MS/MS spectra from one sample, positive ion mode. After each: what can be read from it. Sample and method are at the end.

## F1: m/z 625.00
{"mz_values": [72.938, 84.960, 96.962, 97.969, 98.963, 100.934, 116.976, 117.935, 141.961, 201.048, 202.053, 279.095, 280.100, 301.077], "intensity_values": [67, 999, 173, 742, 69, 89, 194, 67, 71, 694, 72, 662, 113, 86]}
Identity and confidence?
Reads as inorganic or metal-containing ion. Estimated probability 0.80. tR 0.2 min.

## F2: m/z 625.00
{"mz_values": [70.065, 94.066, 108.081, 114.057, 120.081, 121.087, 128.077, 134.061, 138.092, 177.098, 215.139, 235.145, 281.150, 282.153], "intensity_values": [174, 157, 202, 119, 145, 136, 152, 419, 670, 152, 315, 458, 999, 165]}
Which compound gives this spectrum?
Reads as inorganic or metal-containing ion. A better scan would help confirm this. Estimated probability 0.78. tR 0.8 min.

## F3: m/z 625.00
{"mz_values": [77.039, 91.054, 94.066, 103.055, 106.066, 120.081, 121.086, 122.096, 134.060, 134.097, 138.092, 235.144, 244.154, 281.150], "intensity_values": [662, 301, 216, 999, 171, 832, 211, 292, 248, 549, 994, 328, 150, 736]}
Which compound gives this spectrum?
Reads as inorganic or metal-containing ion. A better scan would help confirm this. Estimated probability 0.78. tR 1.9 min.

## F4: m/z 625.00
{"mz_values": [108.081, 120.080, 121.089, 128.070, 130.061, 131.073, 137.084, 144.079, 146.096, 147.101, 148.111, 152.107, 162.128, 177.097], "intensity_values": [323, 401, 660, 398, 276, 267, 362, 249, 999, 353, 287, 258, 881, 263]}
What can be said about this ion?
Reads as inorganic or metal-containing ion. A better scan would help confirm this. Estimated probability 0.78. tR 2.5 min.

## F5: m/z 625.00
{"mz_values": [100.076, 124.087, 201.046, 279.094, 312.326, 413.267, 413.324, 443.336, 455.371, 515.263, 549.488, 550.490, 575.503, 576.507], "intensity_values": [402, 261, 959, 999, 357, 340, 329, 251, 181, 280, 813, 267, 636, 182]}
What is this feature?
Reads as siloxane background ion. A better scan would help confirm this. Estimated probability 0.93. tR 12.8 min.

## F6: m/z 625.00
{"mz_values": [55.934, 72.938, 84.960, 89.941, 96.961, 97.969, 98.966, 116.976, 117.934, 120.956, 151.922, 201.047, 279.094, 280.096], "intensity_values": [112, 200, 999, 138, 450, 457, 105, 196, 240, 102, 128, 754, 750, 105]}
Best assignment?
Reads as inorganic or metal-containing ion. Estimated probability 0.80. tR 17.3 min.

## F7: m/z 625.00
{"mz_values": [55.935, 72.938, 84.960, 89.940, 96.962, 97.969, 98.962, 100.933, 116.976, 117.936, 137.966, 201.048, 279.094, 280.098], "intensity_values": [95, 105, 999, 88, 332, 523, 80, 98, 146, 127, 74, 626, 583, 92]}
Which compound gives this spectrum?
Reads as inorganic or metal-containing ion. Estimated probability 0.80. tR 17.9 min.

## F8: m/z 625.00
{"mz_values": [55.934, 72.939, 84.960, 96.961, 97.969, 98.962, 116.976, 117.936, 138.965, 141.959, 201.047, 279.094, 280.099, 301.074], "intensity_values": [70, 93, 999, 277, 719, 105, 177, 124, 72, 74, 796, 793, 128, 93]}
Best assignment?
Reads as inorganic or metal-containing ion. Estimated probability 0.80. tR 18.5 min.

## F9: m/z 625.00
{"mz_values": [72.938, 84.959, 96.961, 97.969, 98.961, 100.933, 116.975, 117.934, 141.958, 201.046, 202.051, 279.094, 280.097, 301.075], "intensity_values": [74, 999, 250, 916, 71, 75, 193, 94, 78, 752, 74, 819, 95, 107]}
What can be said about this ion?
Reads as inorganic or metal-containing ion. Estimated probability 0.80. tR 19.6 min.

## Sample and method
Source given for the study: cover crops
Sample: method: UPLC T3 column, positive mode, Q-TOF DIA; setting: hydroponic; material: root exudate
Project: CoverCrop RootExudates LCMS/MS DIA
